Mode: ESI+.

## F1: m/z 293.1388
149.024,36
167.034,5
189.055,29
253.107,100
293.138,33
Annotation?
Main product ions: 253.107 C13H17O5+, 189.055 C11H9O3+, 167.034 C8H7O4+, 149.024 C8H5O3+. Ion formula probably C16H21O5+. Confidence 0.78. Retention 794 s.

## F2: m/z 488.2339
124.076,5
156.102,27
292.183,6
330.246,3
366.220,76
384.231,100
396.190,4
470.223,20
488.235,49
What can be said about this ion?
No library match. No confident formula. Mass differences fit H2O to 470.223. By mass alone: 156.102 C8H14NO2+. Retention 806 s.

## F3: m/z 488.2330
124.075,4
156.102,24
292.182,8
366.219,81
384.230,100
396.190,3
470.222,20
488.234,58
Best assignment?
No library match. No confident formula. Mass differences fit H2O to 470.222. By mass alone: 156.102 C8H14NO2+. Retention 814 s.

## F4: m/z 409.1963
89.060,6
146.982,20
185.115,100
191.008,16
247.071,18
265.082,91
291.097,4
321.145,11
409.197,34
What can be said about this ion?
Main product ions: 265.082 C8H19NaO6P+, 185.115 C8H18NaO3+. [M+Na]+ of C16H35O8P; best candidate, uncertain: bis[2-(2-butoxyethoxy)ethyl] hydrogen phosphate, CCCCOCCOCCOP(=O)(O)OCCOCCOCCCC. Confidence 0.69. Retention 809 s.
Ranked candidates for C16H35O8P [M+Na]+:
  0.69 bis[2-(2-butoxyethoxy)ethyl] hydrogen phosphate, CCCCOCCOCCOP(=O)(O)OCCOCCOCCCC
  0.31 something else

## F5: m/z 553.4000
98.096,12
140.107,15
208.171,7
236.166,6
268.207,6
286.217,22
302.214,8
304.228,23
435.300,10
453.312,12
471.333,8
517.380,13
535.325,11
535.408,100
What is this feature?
The ion is C34H53N2O4+. This scan alone may not settle the call. Retention 801 s.

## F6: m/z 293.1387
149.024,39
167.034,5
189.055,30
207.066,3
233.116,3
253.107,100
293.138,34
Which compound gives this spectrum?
Assigned ions: 253.107 C13H17O5+, 189.055 C11H9O3+, 149.024 C8H5O3+. Ion formula probably C16H21O5+. Confidence 0.78. Retention 794 s.

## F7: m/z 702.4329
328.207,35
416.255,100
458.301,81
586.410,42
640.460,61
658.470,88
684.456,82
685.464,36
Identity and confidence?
Ion formula probably C38H60N3O9+. This scan alone may not settle the call. Retention 820 s.

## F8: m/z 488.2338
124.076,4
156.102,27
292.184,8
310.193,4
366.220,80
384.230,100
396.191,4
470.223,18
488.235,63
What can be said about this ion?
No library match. No confident formula. Mass differences fit H2O to 470.223. By mass alone: 156.102 C8H14NO2+. Retention 815 s.

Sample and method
Source given for the study: environmental samples
Mass spectrometer: Q Exactive
Preparation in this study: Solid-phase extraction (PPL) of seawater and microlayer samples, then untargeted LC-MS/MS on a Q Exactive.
Extract: solid-phase extraction (PPL)
Setting: seaspray mesocosm
Material: total organic matter
Dataset: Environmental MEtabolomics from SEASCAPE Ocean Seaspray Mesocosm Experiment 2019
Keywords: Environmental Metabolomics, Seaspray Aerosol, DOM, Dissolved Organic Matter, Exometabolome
